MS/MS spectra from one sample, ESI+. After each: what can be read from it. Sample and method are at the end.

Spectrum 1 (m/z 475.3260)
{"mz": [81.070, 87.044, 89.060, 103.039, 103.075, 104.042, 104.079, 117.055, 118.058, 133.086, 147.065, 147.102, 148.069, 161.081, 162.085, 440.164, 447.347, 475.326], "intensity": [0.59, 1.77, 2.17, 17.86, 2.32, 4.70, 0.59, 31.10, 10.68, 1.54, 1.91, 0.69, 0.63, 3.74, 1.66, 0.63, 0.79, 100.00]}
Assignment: By mass alone: 161.081 C7H13O4+, 147.065 C6H11O4+, 117.055 C5H9O3+, 103.075 C5H11O2+, 103.039 C4H7O3+, 89.060 C4H9O2+, 87.044 C4H7O2+. No confident formula. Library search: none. RT 4.7 min.

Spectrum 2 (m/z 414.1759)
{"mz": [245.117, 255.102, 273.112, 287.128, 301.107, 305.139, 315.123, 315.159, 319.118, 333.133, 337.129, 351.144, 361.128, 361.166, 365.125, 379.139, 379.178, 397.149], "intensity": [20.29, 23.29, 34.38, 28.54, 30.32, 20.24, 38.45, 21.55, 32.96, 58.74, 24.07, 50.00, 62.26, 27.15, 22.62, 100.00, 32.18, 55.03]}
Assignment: No confident formula. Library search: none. RT 4.7 min.

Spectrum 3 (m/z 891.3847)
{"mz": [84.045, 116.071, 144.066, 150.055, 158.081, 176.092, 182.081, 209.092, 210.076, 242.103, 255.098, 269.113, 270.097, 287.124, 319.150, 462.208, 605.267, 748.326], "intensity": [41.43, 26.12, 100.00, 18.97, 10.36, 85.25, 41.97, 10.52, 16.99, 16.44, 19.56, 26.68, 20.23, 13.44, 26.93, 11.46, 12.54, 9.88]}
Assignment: By mass alone: 158.081 C7H12NO3+, 144.066 C6H10NO3+, 116.071 C5H10NO2+, 84.045 C4H6NO+. No confident formula. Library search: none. RT 4.7 min.

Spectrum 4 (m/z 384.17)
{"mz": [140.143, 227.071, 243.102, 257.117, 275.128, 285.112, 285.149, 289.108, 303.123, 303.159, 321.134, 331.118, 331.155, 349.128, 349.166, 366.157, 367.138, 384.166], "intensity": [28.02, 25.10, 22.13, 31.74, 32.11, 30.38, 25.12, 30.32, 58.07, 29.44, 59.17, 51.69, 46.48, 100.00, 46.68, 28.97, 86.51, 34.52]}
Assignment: Likely metal adduct ion. RT 4.7 min.

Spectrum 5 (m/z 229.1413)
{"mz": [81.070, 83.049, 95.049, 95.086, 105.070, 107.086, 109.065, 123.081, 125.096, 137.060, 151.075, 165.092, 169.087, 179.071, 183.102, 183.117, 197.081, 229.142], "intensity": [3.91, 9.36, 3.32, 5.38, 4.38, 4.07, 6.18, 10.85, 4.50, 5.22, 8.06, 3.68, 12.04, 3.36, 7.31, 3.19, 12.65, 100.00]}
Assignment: By mass alone: 169.087 C9H13O3+. No confident formula. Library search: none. RT 4.7 min.

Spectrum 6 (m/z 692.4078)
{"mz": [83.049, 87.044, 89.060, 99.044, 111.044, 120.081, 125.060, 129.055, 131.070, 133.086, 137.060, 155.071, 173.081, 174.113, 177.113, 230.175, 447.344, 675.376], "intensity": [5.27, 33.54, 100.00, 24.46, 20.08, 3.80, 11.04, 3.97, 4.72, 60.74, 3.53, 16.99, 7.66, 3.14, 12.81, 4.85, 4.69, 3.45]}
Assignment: By mass alone: 173.081 C8H13O4+, 155.071 C8H11O3+, 133.086 C6H13O3+, 125.060 C7H9O2+, 111.044 C6H7O2+, 99.044 C5H7O2+, 89.060 C4H9O2+, 87.044 C4H7O2+, 83.049 C5H7O+. No confident formula. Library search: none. RT 4.7 min.

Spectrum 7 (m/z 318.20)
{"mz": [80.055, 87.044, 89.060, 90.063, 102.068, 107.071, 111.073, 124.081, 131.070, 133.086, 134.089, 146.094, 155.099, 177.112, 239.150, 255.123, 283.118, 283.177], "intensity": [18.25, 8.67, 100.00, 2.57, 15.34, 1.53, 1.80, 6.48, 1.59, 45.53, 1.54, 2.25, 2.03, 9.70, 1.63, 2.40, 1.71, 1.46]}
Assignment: By mass alone: 133.086 C6H13O3+, 89.060 C4H9O2+, 87.044 C4H7O2+. No confident formula. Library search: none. RT 4.7 min.

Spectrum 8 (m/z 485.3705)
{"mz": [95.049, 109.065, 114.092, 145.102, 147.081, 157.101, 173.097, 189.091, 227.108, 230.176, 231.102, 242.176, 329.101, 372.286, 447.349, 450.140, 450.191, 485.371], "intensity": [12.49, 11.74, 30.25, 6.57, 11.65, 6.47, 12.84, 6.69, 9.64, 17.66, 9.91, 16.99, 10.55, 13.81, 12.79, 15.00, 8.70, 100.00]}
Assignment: By mass alone: 157.101 C12H13+, 145.102 C11H13+, 114.092 C6H12NO+, 109.065 C7H9O+, 95.049 C6H7O+. No confident formula. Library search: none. RT 4.7 min.

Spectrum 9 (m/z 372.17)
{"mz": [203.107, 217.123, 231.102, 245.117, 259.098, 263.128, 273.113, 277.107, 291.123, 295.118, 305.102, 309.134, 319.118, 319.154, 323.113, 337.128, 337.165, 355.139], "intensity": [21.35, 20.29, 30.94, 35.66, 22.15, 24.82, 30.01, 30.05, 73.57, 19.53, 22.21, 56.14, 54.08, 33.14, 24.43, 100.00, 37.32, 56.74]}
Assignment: Probably not a sample metabolite as such: calcium adduct ion, CaC16H30NO6+. RT 4.7 min.

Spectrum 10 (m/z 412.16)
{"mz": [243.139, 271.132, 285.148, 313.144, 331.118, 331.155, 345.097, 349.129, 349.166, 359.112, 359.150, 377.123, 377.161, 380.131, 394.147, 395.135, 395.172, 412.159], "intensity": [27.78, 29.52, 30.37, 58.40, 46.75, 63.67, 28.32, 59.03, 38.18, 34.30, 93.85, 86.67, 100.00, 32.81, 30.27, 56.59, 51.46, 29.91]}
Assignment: No confident formula. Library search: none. RT 4.7 min.

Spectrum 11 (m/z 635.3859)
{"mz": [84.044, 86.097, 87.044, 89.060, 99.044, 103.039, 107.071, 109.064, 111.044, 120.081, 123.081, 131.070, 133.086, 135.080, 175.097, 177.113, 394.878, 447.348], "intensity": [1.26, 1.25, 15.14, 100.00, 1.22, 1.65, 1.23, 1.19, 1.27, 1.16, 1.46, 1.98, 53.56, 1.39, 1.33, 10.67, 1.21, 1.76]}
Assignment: By mass alone: 133.086 C6H13O3+, 89.060 C4H9O2+, 87.044 C4H7O2+. No confident formula. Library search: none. RT 4.7 min.

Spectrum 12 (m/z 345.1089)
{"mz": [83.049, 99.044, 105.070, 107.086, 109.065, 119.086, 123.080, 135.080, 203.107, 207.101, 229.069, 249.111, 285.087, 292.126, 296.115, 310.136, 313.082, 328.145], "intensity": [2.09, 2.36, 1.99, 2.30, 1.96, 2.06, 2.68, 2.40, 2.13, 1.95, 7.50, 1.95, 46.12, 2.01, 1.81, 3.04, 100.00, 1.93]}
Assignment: No confident formula. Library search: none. RT 4.8 min.

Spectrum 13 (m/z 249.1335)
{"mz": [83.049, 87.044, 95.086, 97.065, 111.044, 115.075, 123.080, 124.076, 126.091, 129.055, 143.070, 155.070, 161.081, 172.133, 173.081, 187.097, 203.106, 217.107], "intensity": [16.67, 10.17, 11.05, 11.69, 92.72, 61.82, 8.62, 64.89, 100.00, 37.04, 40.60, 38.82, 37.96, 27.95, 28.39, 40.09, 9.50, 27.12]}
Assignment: By mass alone: 173.081 C8H13O4+, 172.133 C9H18NO2+, 161.081 C7H13O4+, 143.070 C7H11O3+, 129.055 C6H9O3+, 126.091 C7H12NO+, 124.076 C7H10NO+, 115.075 C6H11O2+, 97.065 C6H9O+, 95.086 C7H11+, 87.044 C4H7O2+, 83.049 C5H7O+. No confident formula. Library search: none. RT 4.8 min.

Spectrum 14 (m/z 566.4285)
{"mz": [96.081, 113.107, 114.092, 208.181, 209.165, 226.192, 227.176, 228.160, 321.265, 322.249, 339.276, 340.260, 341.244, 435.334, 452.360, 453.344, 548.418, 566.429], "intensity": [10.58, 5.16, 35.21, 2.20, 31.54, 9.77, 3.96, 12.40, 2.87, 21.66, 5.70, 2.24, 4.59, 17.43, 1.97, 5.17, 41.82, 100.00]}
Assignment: By mass alone: 114.092 C6H12NO+, 113.107 C6H13N2+, 96.081 C6H10N+. No confident formula. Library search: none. RT 4.8 min.

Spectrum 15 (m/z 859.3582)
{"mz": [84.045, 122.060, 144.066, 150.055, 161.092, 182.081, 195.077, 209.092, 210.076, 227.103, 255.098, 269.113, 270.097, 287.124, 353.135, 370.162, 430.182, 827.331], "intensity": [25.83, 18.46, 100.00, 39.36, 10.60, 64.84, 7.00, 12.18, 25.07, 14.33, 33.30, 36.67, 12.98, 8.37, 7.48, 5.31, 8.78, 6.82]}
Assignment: By mass alone: 161.092 C6H13N2O3+, 144.066 C6H10NO3+, 122.060 C7H8NO+, 84.045 C4H6NO+. No confident formula. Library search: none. RT 4.8 min.

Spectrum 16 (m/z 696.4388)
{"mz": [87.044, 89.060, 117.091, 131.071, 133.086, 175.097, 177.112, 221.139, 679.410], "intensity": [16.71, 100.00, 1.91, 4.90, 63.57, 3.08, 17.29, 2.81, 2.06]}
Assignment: By mass alone: 133.086 C6H13O3+, 89.060 C4H9O2+, 87.044 C4H7O2+. No confident formula. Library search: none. RT 4.8 min.

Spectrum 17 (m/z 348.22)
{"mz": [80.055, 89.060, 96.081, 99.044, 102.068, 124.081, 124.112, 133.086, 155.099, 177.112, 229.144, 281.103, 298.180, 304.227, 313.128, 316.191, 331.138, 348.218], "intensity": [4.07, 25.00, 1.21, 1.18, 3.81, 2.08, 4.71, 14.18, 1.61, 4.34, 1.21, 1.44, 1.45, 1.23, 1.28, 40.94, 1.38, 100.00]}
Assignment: By mass alone: 133.086 C6H13O3+, 124.112 C8H14N+, 89.060 C4H9O2+. No confident formula. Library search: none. RT 4.9 min.

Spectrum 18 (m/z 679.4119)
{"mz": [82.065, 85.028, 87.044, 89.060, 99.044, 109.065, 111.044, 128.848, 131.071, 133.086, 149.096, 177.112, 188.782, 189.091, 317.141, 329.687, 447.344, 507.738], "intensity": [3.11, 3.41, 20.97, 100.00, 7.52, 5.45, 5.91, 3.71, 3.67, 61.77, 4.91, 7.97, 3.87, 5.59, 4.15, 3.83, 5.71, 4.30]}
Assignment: By mass alone: 133.086 C6H13O3+, 111.044 C6H7O2+, 109.065 C7H9O+, 99.044 C5H7O2+, 89.060 C4H9O2+, 87.044 C4H7O2+. No confident formula. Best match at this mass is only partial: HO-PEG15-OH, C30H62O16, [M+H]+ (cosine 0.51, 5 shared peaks). RT 4.9 min.

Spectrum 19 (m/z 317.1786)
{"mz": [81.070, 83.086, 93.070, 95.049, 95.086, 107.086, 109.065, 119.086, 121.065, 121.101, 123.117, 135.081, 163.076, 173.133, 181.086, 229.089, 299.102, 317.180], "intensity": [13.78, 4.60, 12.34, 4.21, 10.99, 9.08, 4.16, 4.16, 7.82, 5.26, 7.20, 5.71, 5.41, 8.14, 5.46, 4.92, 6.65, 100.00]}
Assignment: By mass alone: 173.133 C13H17+, 123.117 C9H15+, 121.101 C9H13+, 119.086 C9H11+, 109.065 C7H9O+, 107.086 C8H11+, 95.086 C7H11+, 95.049 C6H7O+, 93.070 C7H9+, 83.086 C6H11+, 81.070 C6H9+. No confident formula. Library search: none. RT 4.9 min.

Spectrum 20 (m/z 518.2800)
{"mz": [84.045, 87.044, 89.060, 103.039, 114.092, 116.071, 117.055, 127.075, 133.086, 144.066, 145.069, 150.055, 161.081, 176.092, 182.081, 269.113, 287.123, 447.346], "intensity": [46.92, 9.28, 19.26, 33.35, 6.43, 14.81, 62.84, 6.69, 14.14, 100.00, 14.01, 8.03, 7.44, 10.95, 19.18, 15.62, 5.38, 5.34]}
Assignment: By mass alone: 161.081 C7H13O4+, 144.066 C6H10NO3+, 133.086 C6H13O3+, 127.075 C7H11O2+, 117.055 C5H9O3+, 116.071 C5H10NO2+, 114.092 C6H12NO+, 103.039 C4H7O3+, 89.060 C4H9O2+, 87.044 C4H7O2+, 84.045 C4H6NO+. No confident formula. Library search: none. RT 4.9 min.

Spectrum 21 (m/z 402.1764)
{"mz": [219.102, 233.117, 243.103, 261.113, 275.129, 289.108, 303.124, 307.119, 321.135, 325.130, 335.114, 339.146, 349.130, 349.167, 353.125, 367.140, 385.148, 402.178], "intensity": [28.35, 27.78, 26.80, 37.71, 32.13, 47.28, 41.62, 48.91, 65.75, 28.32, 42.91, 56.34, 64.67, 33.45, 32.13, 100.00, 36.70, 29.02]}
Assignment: No confident formula. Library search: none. RT 4.9 min.

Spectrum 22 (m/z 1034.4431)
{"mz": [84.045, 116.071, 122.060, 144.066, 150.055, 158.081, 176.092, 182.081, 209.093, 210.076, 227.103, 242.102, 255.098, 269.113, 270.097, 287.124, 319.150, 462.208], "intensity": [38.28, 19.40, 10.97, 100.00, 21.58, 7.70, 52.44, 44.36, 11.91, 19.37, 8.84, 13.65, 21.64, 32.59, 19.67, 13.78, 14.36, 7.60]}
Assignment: By mass alone: 158.081 C7H12NO3+, 144.066 C6H10NO3+, 122.060 C7H8NO+, 116.071 C5H10NO2+, 84.045 C4H6NO+. No confident formula. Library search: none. RT 4.9 min.

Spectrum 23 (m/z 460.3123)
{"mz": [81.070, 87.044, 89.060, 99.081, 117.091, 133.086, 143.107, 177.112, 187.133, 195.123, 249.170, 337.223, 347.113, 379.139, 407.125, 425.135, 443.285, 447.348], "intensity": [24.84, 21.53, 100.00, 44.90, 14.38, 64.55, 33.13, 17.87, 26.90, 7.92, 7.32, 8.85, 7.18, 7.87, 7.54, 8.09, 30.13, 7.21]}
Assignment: By mass alone: 143.107 C8H15O2+, 133.086 C6H13O3+, 117.091 C6H13O2+, 99.081 C6H11O+, 89.060 C4H9O2+, 87.044 C4H7O2+, 81.070 C6H9+. No confident formula. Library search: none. RT 4.9 min.

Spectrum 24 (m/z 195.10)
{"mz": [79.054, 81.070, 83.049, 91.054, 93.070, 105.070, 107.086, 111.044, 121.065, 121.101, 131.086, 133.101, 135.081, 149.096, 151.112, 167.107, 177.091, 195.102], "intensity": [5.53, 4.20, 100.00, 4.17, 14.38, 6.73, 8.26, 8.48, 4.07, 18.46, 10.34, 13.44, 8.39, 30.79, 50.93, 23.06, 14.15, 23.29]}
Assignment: By mass alone: 151.112 C10H15O+, 149.096 C10H13O+, 135.081 C9H11O+, 133.101 C10H13+, 131.086 C10H11+, 121.101 C9H13+, 111.044 C6H7O2+, 107.086 C8H11+, 105.070 C8H9+, 93.070 C7H9+, 83.049 C5H7O+, 79.054 C6H7+. No confident formula. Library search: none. RT 4.9 min.

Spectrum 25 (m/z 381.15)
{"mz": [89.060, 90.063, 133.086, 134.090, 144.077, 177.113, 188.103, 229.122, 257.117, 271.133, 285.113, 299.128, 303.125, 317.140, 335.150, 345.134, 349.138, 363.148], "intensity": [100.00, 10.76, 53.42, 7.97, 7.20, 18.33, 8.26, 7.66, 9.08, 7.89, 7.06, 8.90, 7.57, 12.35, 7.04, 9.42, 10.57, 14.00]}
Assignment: By mass alone: 144.077 C5H10N3O2+, 133.086 C6H13O3+, 89.060 C4H9O2+. No confident formula. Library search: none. RT 5.0 min.

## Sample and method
Source given for the study: environmental samples
Instrument: Q Exactive
Run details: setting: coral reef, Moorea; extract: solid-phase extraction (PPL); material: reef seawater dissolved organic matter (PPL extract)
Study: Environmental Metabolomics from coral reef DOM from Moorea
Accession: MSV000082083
